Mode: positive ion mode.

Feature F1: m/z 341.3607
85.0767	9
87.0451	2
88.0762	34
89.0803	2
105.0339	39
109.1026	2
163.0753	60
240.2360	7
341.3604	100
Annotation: Tentative composition C22H46NO+. The selected precursor is its M+1 isotope peak. Eluted at 6.3 min.

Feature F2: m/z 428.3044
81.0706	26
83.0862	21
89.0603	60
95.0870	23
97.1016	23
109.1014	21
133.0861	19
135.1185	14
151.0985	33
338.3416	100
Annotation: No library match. No confident formula. Fragments with one fitting formula: 133.0861 C6H13O3+, 109.1014 C8H13+, 97.1016 C7H13+, 89.0603 C4H9O2+, 83.0862 C6H11+, 81.0706 C6H9+. Eluted at 5.9 min.

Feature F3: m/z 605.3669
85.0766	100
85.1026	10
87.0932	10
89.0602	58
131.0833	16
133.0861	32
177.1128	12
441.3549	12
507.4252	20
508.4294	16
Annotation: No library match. No confident formula. Fragments with one fitting formula: 133.0861 C6H13O3+, 89.0602 C4H9O2+, 85.0766 C4H9N2+. Eluted at 6.5 min.

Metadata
Listed for the study as a whole: Homo sapiens, environmental samples
Mass spectrometer: Orbitrap (Q-Exactive)
Study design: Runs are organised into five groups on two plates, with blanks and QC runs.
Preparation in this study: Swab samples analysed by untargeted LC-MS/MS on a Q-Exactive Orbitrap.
Material: swab
